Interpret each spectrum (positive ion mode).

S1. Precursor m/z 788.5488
[85.0767,5]
[86.0971,5] <C5H12N+>
[124.0872,14]
[126.1029,85]
[184.0736,100] <C5H15NO4P+>
Interpretation: Probably PS 36:2, C42H78NO10P, as [M+H]+. This scan alone may not settle the call. Estimated probability 0.73. RT = 716 s

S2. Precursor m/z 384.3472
[57.0707,46] <C4H9+>
[69.0706,39] <C5H9+>
[71.0863,39] <C5H11+>
[81.0705,39] <C6H9+>
[83.0863,81] <C6H11+>
[85.1017,25] <C6H13+>
[90.9773,35]
[95.0861,61] <C7H11+>
[97.0657,19] <C6H9O+>
[97.1017,90] <C7H13+>
[100.0763,28] <C5H10NO+>
[107.0859,20] <C8H11+>
[109.1017,46] <C8H13+>
[111.0809,21] <C7H11O+>
[111.1172,62] <C8H15+>
[112.0871,19]
[114.0916,36] <C6H12NO+>
[121.1016,40] <C9H13+>
[123.1170,32] <C9H15+>
[125.0963,23] <C8H13O+>
[125.1329,27] <C9H17+>
[128.1074,27] <C7H14NO+>
[135.1170,60] <C10H15+>
[139.1117,21] <C9H15O+>
[149.1325,42] <C11H17+>
[163.1484,26] <C12H19+>
[177.1645,17] <C13H21+>
[213.0727,19]
[281.0989,18]
[299.1098,24]
[303.3047,41] <C22H39+ (CH7NO3 lost)>
[321.3152,44] <C22H41O+ (CH5NO2 lost)>
[327.0780,100]
[328.0815,28]
[338.3417,56] <C22H44NO+ (CH2O2 lost)>
[339.3458,17]
Interpretation: Likely formula C23H45NO3 ([M+H]+, ion C23H46NO3+). Estimated probability 0.94. RT = 717 s

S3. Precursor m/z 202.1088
[81.0455,4] <C4H5N2+>
[83.0611,4] <C4H7N2+>
[93.0454,3] <C5H5N2+>
[95.0610,6] <C5H7N2+>
[107.0608,4] <C6H7N2+ (C4H5N3 lost)>
[109.0764,4] <C6H9N2+ (C4H3N3 lost)>
[111.9688,7]
[119.0608,7] <C7H7N2+ (C3H5N3 lost)>
[120.0561,14] <C6H6N3+ (C4H6N2 lost)>
[121.0638,5]
[121.0764,6] <C7H9N2+ (C3H3N3 lost)>
[122.0718,5] <C6H8N3+ (C4H4N2 lost)>
[129.9792,6]
[133.0762,5] <C8H9N2+ (C2H3N3 lost)>
[134.0716,15] <C7H8N3+ (C3H4N2 lost)>
[135.0668,8] <C6H7N4+ (C4H5N lost)>
[136.0872,6] <C7H10N3+ (C3H2N2 lost)>
[146.0715,4] <C8H8N3+ (C2H4N2 lost)>
[148.0871,6] <C8H10N3+ (C2H2N2 lost)>
[149.0823,3] <C7H9N4+ (C3H3N lost)>
[158.0712,4] <C9H8N3+ (CH4N2 lost)>
[159.0665,5] <C8H7N4+ (C2H5N lost)>
[160.0869,17] <C9H10N3+ (CH2N2 lost)>
[161.0825,81] <C8H9N4+ (C2H3N lost)>
[162.0777,8] <C7H8N5+ (C3H4 lost)>
[162.0898,23] <C8H10N4+•>
[162.1030,9] <C9H12N3+ (CN2 lost)>
[163.1100,5]
[174.1025,6]
[175.0981,24] <C9H11N4+ (HCN lost)>
[176.1171,4]
[179.0931,9]
[185.0822,7] <C10H9N4+ (NH3 lost)>
[186.1033,5]
[202.1091,100] <C10H12N5+ precursor>
Interpretation: Ion formula C10H12N5+; adduct and structure open. This scan alone may not settle the call. Estimated probability 0.97. RT = 715 s

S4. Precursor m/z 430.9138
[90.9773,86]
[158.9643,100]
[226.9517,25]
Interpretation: Likely salt cluster ion: C6H6O12Na7+. Estimated probability 0.84. RT = 716 s

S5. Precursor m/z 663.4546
[55.0300,6]
[383.1411,6] <C22H24O4P+>
[439.2039,39] <C26H32O4P+>
[440.2074,7]
[495.2665,100] <C30H40O4P+>
[496.2698,23]
[551.3292,15] <C34H48O4P+>
[552.3328,4]
Interpretation: Likely Tris(2,4-di-tert-butylphenyl)phosphate, CC(C)(C)c1ccc(OP(=O)(Oc2ccc(C(C)(C)C)cc2C(C)(C)C)Oc2ccc(C(C)(C)C)cc2C(C)(C)C)c(C(C)(C)C)c1 (C42H63O4P, [M+H]+). Estimated probability 0.82. RT = 708 s.
Candidates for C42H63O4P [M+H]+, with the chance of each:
  82% Tris(2,4-di-tert-butylphenyl)phosphate, CC(C)(C)c1ccc(OP(=O)(Oc2ccc(C(C)(C)C)cc2C(C)(C)C)Oc2ccc(C(C)(C)C)cc2C(C)(C)C)c(C(C)(C)C)c1
  18% not listed

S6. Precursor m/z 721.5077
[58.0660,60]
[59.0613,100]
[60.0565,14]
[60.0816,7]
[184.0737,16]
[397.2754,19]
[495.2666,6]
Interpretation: Small ions: 60.0816 C3H10N+, 59.0613 C2H7N2+, 58.0660 C3H8N+. RT = 713 s

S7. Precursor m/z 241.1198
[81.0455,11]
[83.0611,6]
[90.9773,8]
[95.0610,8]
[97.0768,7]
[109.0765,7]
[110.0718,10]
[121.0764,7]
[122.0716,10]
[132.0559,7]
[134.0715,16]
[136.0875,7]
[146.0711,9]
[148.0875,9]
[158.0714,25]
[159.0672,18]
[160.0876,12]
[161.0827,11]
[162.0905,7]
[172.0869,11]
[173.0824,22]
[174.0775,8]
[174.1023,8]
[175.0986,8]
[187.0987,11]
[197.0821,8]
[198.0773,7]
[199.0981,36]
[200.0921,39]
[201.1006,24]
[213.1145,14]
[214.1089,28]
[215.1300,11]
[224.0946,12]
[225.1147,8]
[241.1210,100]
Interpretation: Mass differences fit NH3 to 224.0946, HCN to 214.1089, C6H10O4 to 95.0610. Small ions: 174.1023 C10H12N3+, 172.0869 C10H10N3+, 160.0876 C9H10N3+, 158.0714 C9H8N3+, 148.0875 C8H10N3+, 146.0711 C8H8N3+, 134.0715 C7H8N3+, 132.0559 C7H6N3+, 121.0764 C7H9N2+, 109.0765 C6H9N2+, 97.0768 C5H9N2+, 95.0610 C5H7N2+, 83.0611 C4H7N2+, 81.0455 C4H5N2+. RT = 717 s

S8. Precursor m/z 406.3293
[360.3239,100] <C22H43NNaO+ (CH2O2 lost)>
[361.3275,24]
[406.3299,24] <C23H45NNaO3+ precursor>
Interpretation: Best ion formula, uncertain: C23H45NNaO3+. Estimated probability 0.52. RT = 713 s.
Candidates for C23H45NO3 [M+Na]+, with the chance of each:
  26% Serinolamide A, CCCCCCCCCCCCCC=CCCC(=O)N(C)C(CO)COC
  74% not listed

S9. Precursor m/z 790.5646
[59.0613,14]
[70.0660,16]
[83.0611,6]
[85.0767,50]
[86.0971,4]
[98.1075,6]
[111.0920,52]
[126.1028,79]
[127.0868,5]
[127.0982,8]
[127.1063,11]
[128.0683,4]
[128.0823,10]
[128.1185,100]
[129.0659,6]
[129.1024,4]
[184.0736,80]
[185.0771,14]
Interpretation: Small ions: 129.0659 C5H9N2O2+, 128.1185 C6H14N3+, 128.0823 C5H10N3O+, 127.0982 C5H11N4+, 126.1028 C6H12N3+, 111.0920 C6H11N2+, 85.0767 C4H9N2+, 83.0611 C4H7N2+, 70.0660 C4H8N+, 59.0613 C2H7N2+. Often a marker: 70.0660 (proline immonium); isomers are possible. RT = 715 s

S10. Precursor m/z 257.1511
[81.0454,22] <C4H5N2+>
[95.0610,31] <C5H7N2+>
[109.0765,29] <C6H9N2+>
[110.0717,48] <C5H8N3+>
[111.0798,20]
[112.0873,25] <C5H10N3+>
[120.9876,39]
[122.0716,33] <C6H8N3+>
[134.0715,43] <C7H8N3+>
[135.0667,21] <C6H7N4+>
[136.0871,38] <C7H10N3+>
[137.0824,27] <C6H9N4+>
[146.0712,21] <C8H8N3+>
[148.0869,41] <C8H10N3+>
[149.0824,42] <C7H9N4+>
[151.0980,22] <C7H11N4+>
[161.0823,29] <C8H9N4+ (C5H8N2 lost)>
[163.0978,28] <C8H11N4+ (C5H6N2 lost)>
[173.0821,34] <C9H9N4+ (C4H8N2 lost)>
[174.0774,24] <C8H8N5+ (C5H9N lost)>
[174.1022,30]
[175.0979,63] <C9H11N4+ (C4H6N2 lost)>
[176.0928,32] <C8H10N5+ (C5H7N lost)>
[187.0979,29] <C10H11N4+ (C3H6N2 lost)>
[188.0932,27] <C9H10N5+ (C4H7N lost)>
[189.1140,30] <C10H13N4+ (C3H4N2 lost)>
[199.0981,27] <C11H11N4+ (C2H6N2 lost)>
[214.1092,60] <C11H12N5+ (C2H5N lost)>
[215.1051,44] <C10H11N6+ (C3H6 lost)>
[215.1293,32] <C12H15N4+ (CH2N2 lost)>
[216.1266,56]
[217.1159,24]
[229.1209,22] <C11H13N6+ (C2H4 lost)>
[230.1400,26] <C12H16N5+ (HCN lost)>
[240.1251,28] <C13H14N5+ (NH3 lost)>
[257.1516,100] <C13H17N6+ precursor>
Interpretation: Best ion formula, uncertain: C13H17N6+. Another ion of the same compound would help confirm this. Estimated probability 0.83. RT = 717 s

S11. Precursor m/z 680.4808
[55.0301,5]
[90.9773,6]
[98.1063,9]
[158.9646,4]
[439.2040,16] <C26H32O4P+>
[495.2667,100] <C30H40O4P+>
[496.2703,22]
[551.3295,41] <C34H48O4P+>
[552.3311,10]
[607.3864,5]
Interpretation: Tentatively Tris(2,4-di-tert-butylphenyl)phosphate, CC(C)(C)c1ccc(OP(=O)(Oc2ccc(C(C)(C)C)cc2C(C)(C)C)Oc2ccc(C(C)(C)C)cc2C(C)(C)C)c(C(C)(C)C)c1 or a related isomer (C42H63O4P, [M+NH4]+). Estimated probability 0.64. RT = 711 s.
Candidates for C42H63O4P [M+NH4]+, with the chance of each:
  43% Tris(2,4-di-tert-butylphenyl)phosphate, CC(C)(C)c1ccc(OP(=O)(Oc2ccc(C(C)(C)C)cc2C(C)(C)C)Oc2ccc(C(C)(C)C)cc2C(C)(C)C)c(C(C)(C)C)c1
  5% tris(3,5-ditert-butylphenyl) phosphate, CC(C)(C)c1cc(OP(=O)(Oc2cc(C(C)(C)C)cc(C(C)(C)C)c2)Oc2cc(C(C)(C)C)cc(C(C)(C)C)c2)cc(C(C)(C)C)c1
  52% not listed

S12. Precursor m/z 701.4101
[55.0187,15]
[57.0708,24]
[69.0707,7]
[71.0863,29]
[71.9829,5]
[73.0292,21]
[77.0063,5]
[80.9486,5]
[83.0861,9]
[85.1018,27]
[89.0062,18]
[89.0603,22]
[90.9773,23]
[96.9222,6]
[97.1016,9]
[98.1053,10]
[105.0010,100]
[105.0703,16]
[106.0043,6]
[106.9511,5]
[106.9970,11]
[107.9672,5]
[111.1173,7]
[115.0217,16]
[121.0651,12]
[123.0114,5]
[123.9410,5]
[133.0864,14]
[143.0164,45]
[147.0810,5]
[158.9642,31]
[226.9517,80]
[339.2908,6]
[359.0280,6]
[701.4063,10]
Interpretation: Best ion formula, uncertain: C42H63KO4P+. Another ion of the same compound would help confirm this. Much of the strong signal is not assigned to this ion. RT = 708 s

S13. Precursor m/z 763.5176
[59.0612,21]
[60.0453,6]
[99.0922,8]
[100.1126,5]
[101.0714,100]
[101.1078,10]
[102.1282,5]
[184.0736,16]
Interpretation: Small ions: 102.1282 C6H16N+, 101.1078 C5H13N2+, 101.0714 C4H9N2O+, 100.1126 C6H14N+, 99.0922 C5H11N2+, 60.0453 C2H6NO+, 59.0612 C2H7N2+. RT = 713 s

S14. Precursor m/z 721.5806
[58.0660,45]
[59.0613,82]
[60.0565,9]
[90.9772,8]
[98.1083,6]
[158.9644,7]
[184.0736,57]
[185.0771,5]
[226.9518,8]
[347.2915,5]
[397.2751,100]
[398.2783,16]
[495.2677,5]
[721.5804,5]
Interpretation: Small ions: 59.0613 C2H7N2+, 58.0660 C3H8N+. RT = 709 s

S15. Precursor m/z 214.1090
[81.0456,7] <C4H5N2+>
[95.0609,5] <C5H7N2+>
[119.0606,4] <C7H7N2+ (C4H5N3 lost)>
[120.0560,7] <C6H6N3+ (C5H6N2 lost)>
[122.0718,6] <C6H8N3+ (C5H4N2 lost)>
[131.0604,5] <C8H7N2+ (C3H5N3 lost)>
[132.0558,10] <C7H6N3+ (C4H6N2 lost)>
[133.0762,6] <C8H9N2+ (C3H3N3 lost)>
[134.0714,9] <C7H8N3+ (C4H4N2 lost)>
[135.0675,5] <C6H7N4+ (C5H5N lost)>
[136.0746,6] <C6H8N4+•>
[145.0762,5] <C9H9N2+ (C2H3N3 lost)>
[146.0714,14] <C8H8N3+ (C3H4N2 lost)>
[147.0667,12] <C7H7N4+ (C4H5N lost)>
[148.0871,7] <C8H10N3+ (C3H2N2 lost)>
[149.0825,4] <C7H9N4+ (C4H3N lost)>
[149.9406,5]
[160.0871,7] <C9H10N3+ (C2H2N2 lost)>
[161.0823,7] <C8H9N4+ (C3H3N lost)>
[171.0671,5] <C9H7N4+ (C2H5N lost)>
[172.0868,18] <C10H10N3+ (CH2N2 lost)>
[173.0824,43] <C9H9N4+ (C2H3N lost)>
[174.0775,19] <C8H8N5+ (C3H4 lost)>
[174.0901,17] <C9H10N4+•>
[174.1031,7] <C10H12N3+ (CN2 lost)>
[175.0851,11] <C8H9N5+•>
[175.1097,7]
[186.0774,7] <C9H8N5+ (C2H4 lost)>
[186.1028,6]
[187.0981,23] <C10H11N4+ (HCN lost)>
[188.0934,19] <C9H10N5+ (C2H2 lost)>
[190.0048,5]
[192.0195,12]
[197.0824,9] <C11H9N4+ (NH3 lost)>
[198.0771,4]
[214.1091,100] <C11H12N5+ precursor>
Interpretation: Best ion formula, uncertain: C11H12N5+. This scan alone may not settle the call. Estimated probability 0.82. RT = 717 s

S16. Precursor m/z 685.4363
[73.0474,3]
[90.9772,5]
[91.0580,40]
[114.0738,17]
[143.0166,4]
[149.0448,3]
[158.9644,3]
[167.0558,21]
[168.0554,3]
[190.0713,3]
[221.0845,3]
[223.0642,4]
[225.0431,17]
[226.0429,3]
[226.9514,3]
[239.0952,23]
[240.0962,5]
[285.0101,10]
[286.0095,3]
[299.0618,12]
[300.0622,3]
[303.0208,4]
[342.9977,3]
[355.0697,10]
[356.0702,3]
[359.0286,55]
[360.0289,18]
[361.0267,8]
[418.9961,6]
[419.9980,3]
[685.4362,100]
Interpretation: Reads as siloxane background ion. This scan alone may not settle the call. Estimated probability 0.93. RT = 707 s

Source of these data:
Organism or sample type: Mus musculus
Acquired on: Q Exactive Plus
Study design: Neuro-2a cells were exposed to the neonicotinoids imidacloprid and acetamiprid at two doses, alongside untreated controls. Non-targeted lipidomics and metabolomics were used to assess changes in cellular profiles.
Treatment: acetamiprid
Material: cells
Strain: Neuro-2a
Study: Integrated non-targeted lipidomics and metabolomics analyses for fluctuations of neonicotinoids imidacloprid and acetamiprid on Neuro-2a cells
